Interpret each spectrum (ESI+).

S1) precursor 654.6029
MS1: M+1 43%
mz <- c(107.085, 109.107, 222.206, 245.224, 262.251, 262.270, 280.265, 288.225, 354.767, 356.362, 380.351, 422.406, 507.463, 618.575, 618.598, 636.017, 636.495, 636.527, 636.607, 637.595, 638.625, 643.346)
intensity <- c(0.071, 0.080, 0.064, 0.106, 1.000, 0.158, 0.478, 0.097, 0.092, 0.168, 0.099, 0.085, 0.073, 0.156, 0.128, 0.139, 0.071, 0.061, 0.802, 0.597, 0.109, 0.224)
label <- c("C8H11+", NA, NA, "C18H29+", "C18H32N+", NA, "C18H34NO+", NA, NA, NA, "C24H46NO2+", NA, NA, NA, NA, NA, NA, NA, NA, NA, NA, NA)
What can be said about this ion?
Tentative composition C40H80NO5+. This scan alone may not settle the call. Eluted at 313 s. Collision energy 20.

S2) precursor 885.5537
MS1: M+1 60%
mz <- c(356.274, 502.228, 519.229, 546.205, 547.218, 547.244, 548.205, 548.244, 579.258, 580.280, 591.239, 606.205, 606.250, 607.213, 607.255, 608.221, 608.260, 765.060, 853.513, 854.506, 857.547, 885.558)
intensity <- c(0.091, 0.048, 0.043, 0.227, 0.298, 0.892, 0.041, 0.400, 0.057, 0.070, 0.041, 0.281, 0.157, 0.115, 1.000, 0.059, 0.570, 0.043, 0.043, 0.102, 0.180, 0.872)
label <- c(NA, "C29H32N3O5+", NA, "C33H28N3O5+", NA, "C36H35O5+", "C34H30NO6+", "C35H34NO5+", "C34H35N4O5+", NA, NA, NA, NA, NA, "C35H35N4O6+", NA, NA, NA, NA, "C54H68N3O6+ (loss of CH5N)", NA, "C55H73N4O6+ precursor")
Identity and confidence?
Likely formula C55H72N4O6 ([M+H]+, ion C55H73N4O6+). Class: Tetrapyrroles and derivatives. This scan alone may not settle the call. Eluted at 313 s. Collision energy 20.
Candidates for C55H72N4O6 [M+H]+, with the chance of each: C=CC1=C(C)C2=NC1=CC1=NC(=C(CC)C1=CO)C=c1[nH]c3c(c1C)C(=O)C(C(=O)OC)C=3C1=NC(=C2)C(C)C1CCC(=O)OCC=C(C)CCCC(C)CCCC(C)CCCC(C)C 30%; C=CC1=C(C)C2=NC1=CC1=NC(=CC3=NC4=C(C5=NC(=C2)C(C)C5CCC(=O)OCC=C(C)CCCC(C)CCCC(C)CCCC(C)C)C(O)(C(=O)OC)C(=O)C4=C3C)C(CC)=C1C 6%; C=CC1=C2C=C3N=C(C=c4[nH]c5c(c4C)C(=O)C(C(=O)OC)C=5C4=NC(=CC(=N2)C1=CO)C(C)C4CCC(=O)OCC=C(C)CCCC(C)CCCC(C)CCCC(C)C)C(CC)=C3C 3%; other 61%

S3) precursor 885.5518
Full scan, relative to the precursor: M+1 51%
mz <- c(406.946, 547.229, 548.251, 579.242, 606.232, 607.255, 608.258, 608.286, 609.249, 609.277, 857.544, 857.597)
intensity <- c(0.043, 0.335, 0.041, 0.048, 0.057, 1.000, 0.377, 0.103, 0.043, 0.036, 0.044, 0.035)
label <- c(NA, NA, "C34H34N3O4+", NA, NA, "C35H35N4O6+", NA, NA, NA, NA, NA, NA)
Best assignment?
Likely formula C55H72N4O6 ([M+H]+, ion C55H73N4O6+). Eluted at 320 s. Collision energy 20.
Candidates for C55H72N4O6 [M+H]+, with the chance of each: C=CC1=C(C)C2=NC1=CC1=NC(=C(CC)C1=CO)C=c1[nH]c3c(c1C)C(=O)C(C(=O)OC)C=3C1=NC(=C2)C(C)C1CCC(=O)OCC=C(C)CCCC(C)CCCC(C)CCCC(C)C 30%; C=CC1=C(C)C2=NC1=CC1=NC(=CC3=NC4=C(C5=NC(=C2)C(C)C5CCC(=O)OCC=C(C)CCCC(C)CCCC(C)CCCC(C)C)C(O)(C(=O)OC)C(=O)C4=C3C)C(CC)=C1C 7%; C=CC1=C2C=C3N=C(C=c4[nH]c5c(c4C)C(=O)C(C(=O)OC)C=5C4=NC(=CC(=N2)C1=CO)C(C)C4CCC(=O)OCC=C(C)CCCC(C)CCCC(C)CCCC(C)C)C(CC)=C3C 4%; other 59%

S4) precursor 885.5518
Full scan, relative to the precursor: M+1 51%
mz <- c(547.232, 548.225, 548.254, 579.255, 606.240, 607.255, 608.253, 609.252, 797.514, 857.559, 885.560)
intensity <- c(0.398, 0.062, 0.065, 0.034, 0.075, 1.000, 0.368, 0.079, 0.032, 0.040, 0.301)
label <- c("C33H31N4O4+", NA, "C34H34N3O4+", NA, NA, "C35H35N4O6+", NA, NA, NA, NA, "C55H73N4O6+ precursor")
Identity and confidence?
Likely formula C55H72N4O6 ([M+H]+, ion C55H73N4O6+). Class: Tetrapyrroles and derivatives. Eluted at 321 s. Collision energy 20.
Candidates for C55H72N4O6 [M+H]+, with the chance of each: C=CC1=C(C)C2=NC1=CC1=NC(=C(CC)C1=CO)C=c1[nH]c3c(c1C)C(=O)C(C(=O)OC)C=3C1=NC(=C2)C(C)C1CCC(=O)OCC=C(C)CCCC(C)CCCC(C)CCCC(C)C 30%; C=CC1=C(C)C2=NC1=CC1=NC(=CC3=NC4=C(C5=NC(=C2)C(C)C5CCC(=O)OCC=C(C)CCCC(C)CCCC(C)CCCC(C)C)C(O)(C(=O)OC)C(=O)C4=C3C)C(CC)=C1C 7%; C=CC1=C2C=C3N=C(C=c4[nH]c5c(c4C)C(=O)C(C(=O)OC)C=5C4=NC(=CC(=N2)C1=CO)C(C)C4CCC(=O)OCC=C(C)CCCC(C)CCCC(C)CCCC(C)C)C(CC)=C3C 4%; other 59%

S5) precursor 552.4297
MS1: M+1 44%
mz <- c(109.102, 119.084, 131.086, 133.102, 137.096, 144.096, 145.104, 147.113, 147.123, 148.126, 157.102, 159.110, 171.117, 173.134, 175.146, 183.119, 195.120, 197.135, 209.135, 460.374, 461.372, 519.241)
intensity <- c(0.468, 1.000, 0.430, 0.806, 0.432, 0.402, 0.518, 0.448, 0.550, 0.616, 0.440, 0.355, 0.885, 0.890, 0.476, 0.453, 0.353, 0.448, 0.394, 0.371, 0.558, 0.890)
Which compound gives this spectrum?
Mass differences fit C3H9NO2 to 461.372. Fragments with one fitting formula: 109.102 C8H13+. Formula: undetermined. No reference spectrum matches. Eluted at 321 s. Collision energy 20.

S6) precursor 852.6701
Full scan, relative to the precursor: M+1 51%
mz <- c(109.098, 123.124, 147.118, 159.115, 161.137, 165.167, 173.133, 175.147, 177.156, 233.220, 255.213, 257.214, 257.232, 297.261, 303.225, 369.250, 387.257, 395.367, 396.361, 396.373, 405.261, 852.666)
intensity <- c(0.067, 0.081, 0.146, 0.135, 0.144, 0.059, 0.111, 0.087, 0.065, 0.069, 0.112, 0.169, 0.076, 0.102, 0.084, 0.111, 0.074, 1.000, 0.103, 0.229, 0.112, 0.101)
label <- c(NA, NA, "C11H15+", "C12H15+", NA, NA, "C13H17+", "C13H19+", NA, NA, "C19H27+", NA, NA, "C22H33+", NA, NA, NA, "C29H47+", "C28H46N+", NA, NA, "C53H90NO7+ precursor")
Best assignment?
[M+NH4]+ of C53H86O7; probably 18:3-Glc-Stigmasterol, CCC=CCC=CCC=CCCCCCCCC(=O)OCC1OC(OC2CCC3(C)C(=CCC4C3CCC3(C)C(C(C)C=CC(CC)C(C)C)CCC43)C2)C(O)C(O)C1O or a near isomer. Class: Steroids and steroid derivatives. Eluted at 322 s. Collision energy 20.
Candidates for C53H86O7 [M+NH4]+, with the chance of each: 18:3-Glc-Stigmasterol, CCC=CCC=CCC=CCCCCCCCC(=O)OCC1OC(OC2CCC3(C)C(=CCC4C3CCC3(C)C(C(C)C=CC(CC)C(C)C)CCC43)C2)C(O)C(O)C1O 10%; other 90%

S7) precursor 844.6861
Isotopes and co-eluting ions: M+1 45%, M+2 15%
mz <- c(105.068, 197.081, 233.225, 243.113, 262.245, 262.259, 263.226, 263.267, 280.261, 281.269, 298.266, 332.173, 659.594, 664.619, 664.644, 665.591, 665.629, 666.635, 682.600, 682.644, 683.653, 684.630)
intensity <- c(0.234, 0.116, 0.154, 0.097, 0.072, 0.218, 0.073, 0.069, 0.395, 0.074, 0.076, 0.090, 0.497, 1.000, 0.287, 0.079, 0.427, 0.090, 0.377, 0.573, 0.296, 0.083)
label <- c(NA, "C10H13O4+", "C17H29+", NA, NA, NA, NA, NA, "C18H34NO+", NA, NA, "C15H26NO7+", NA, "C42H82NO4+ (loss of C6H12O6)", "C46H82NO+ (loss of C2H12O9)", "C45H77O3+ (loss of C3H17NO7)", "C46H81O2+ (loss of C2H13NO8)", NA, "C41H80NO6+ (loss of C7H14O4)", "C46H84NO2+ (loss of C2H10O8)", "C43H87O5+ (loss of C5H7NO5)", "C45H82NO3+ (loss of C3H12O7)")
Annotation?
Likely formula C48H93NO10 ([M+H]+, ion C48H94NO10+). Eluted at 322 s. Collision energy 20.

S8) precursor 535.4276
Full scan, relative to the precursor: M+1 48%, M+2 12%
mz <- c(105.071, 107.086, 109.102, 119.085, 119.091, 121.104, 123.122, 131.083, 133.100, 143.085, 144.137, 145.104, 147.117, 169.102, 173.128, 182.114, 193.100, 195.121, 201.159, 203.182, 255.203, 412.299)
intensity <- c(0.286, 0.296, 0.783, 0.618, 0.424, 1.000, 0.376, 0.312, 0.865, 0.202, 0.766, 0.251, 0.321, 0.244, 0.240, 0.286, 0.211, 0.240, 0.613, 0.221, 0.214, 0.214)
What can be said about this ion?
Tentative composition C40H55+. This scan alone may not settle the call. Much of the strong signal is not assigned to this ion. Eluted at 322 s. Collision energy 20.

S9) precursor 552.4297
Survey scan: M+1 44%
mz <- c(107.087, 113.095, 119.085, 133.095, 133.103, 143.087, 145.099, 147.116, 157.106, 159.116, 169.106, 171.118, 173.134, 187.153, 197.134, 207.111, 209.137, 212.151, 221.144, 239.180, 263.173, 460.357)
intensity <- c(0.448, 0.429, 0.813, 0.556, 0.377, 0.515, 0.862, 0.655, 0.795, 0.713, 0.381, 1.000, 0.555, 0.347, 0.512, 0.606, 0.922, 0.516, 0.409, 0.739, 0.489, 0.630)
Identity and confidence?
Fragments with one fitting formula: 133.095 C5H13N2O2+, 107.087 C8H11+. Formula: undetermined. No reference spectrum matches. Eluted at 322 s. Collision energy 20.

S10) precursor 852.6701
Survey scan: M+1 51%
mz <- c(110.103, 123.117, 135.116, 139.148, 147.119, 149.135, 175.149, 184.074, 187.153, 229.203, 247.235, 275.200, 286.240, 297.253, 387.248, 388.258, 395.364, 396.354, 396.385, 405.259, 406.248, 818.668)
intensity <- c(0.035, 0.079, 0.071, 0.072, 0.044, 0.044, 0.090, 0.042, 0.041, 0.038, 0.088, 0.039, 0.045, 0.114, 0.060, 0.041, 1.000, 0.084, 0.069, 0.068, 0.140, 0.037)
label <- c(NA, "C9H15+", "C10H15+", "C10H19+", "C11H15+", NA, "C13H19+", NA, NA, NA, NA, NA, "C16H32NO3+", NA, NA, NA, "C29H47+", NA, "C25H50NO2+", NA, NA, NA)
What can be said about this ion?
Likely formula C53H86O7 ([M+NH4]+, ion C53H90NO7+). Class: Steroids and steroid derivatives. Eluted at 322 s. Collision energy 20.
Candidates for C53H86O7 [M+NH4]+, with the chance of each: CCC=CCC=CCC=CCC=CCCCCC(=O)OCC1OC(OC2CCC3(C)C(=CCC4C3CCC3(C)C(C(C)CCC(CC)C(C)C)CCC43)C2)C(O)C(O)C1O 21%; 18:3-Glc-Stigmasterol, CCC=CCC=CCC=CCCCCCCCC(=O)OCC1OC(OC2CCC3(C)C(=CCC4C3CCC3(C)C(C(C)C=CC(CC)C(C)C)CCC43)C2)C(O)C(O)C1O 5%; CCC=CCC=CCC=CCC=CCCCCCCC(=O)OCC1OC(OC2CCC3(C)C(=CCC4C3CCC3(C)C(C(C)CCCC(C)C)CCC43)C2)C(O)C(O)C1O 4%; other 70%

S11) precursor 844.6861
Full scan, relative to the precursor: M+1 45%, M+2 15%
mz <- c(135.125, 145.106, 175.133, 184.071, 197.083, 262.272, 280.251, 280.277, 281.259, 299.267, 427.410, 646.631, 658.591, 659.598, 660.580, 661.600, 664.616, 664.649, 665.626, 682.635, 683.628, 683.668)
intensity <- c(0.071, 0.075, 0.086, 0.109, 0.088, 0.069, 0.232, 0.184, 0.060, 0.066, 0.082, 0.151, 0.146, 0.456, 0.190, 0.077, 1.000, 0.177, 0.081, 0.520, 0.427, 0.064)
label <- c(NA, NA, "C9H19O3+", NA, "C10H13O4+", NA, NA, NA, NA, NA, "C27H55O3+", "C46H80N+ (loss of C2H14O10)", "C39H80NO6+ (loss of C9H14O4)", NA, "C38H78NO7+ (loss of C10H16O3)", NA, NA, NA, "C46H81O2+ (loss of C2H13NO8)", "C42H84NO5+ (loss of C6H10O5)", "C46H83O3+ (loss of C2H11NO7)", "C47H87O2+ (loss of CH7NO8)")
What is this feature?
Likely formula C48H93NO10 ([M+H]+, ion C48H94NO10+). Class: Sphingolipids. Eluted at 323 s. Collision energy 20.

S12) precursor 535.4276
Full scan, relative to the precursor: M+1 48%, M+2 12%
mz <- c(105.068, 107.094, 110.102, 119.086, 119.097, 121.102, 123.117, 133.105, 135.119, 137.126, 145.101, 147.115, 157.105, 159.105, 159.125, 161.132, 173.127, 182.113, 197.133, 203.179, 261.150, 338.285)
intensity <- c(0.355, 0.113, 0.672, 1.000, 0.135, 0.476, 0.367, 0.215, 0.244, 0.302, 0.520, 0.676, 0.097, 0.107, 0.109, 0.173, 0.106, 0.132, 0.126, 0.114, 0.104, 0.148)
label <- c(NA, NA, NA, "C9H11+", NA, "C9H13+", "C9H15+", NA, NA, NA, "C11H13+", "C11H15+", NA, NA, NA, "C12H17+", NA, NA, "C15H17+", "C15H23+", NA, NA)
Which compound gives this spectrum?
Tentative composition C40H55+. This scan alone may not settle the call. Eluted at 323 s. Collision energy 20.

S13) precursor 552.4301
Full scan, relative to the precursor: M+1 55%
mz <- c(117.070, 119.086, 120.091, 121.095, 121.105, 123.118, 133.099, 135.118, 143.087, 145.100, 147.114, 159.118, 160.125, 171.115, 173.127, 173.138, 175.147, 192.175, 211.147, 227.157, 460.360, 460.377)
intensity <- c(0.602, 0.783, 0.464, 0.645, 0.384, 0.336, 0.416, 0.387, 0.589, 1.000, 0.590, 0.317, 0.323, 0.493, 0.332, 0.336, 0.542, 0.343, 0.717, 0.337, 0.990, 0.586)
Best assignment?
Fragments with one fitting formula: 135.118 C10H15+, 123.118 C9H15+. Formula: undetermined. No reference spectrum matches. Eluted at 324 s. Collision energy 20.

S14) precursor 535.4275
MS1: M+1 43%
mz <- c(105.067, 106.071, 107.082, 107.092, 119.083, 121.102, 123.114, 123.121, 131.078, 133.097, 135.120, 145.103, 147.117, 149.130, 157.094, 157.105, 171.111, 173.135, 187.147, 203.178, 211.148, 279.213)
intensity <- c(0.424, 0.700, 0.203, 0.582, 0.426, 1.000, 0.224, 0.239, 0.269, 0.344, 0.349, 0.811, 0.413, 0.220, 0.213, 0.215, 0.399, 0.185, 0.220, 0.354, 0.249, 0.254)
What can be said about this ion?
Tentative composition C40H55+. This scan alone may not settle the call. Much of the strong signal is not assigned to this ion. Eluted at 324 s. Collision energy 20.

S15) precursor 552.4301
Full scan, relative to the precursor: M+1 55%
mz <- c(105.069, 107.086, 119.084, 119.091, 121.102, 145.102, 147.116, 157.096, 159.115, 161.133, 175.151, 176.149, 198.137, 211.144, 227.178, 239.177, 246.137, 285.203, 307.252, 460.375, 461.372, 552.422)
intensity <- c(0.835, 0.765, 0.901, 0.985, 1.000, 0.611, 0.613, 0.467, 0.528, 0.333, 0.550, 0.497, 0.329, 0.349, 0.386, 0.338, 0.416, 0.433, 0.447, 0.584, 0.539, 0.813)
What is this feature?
Mass differences fit C3H9NO2 to 461.372. Fragments with one fitting formula: 161.133 C12H17+, 121.102 C9H13+, 107.086 C8H11+. Formula: undetermined. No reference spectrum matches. Eluted at 324 s. Collision energy 20.

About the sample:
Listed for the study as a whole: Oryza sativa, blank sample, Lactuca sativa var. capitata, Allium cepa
Acquired on: Waters Xevo G2 Q-Tof
Sample metadata: tissue: leaf, stem; growth med: soil (promix and vermiculite); organism: Cichorium endivia
Study: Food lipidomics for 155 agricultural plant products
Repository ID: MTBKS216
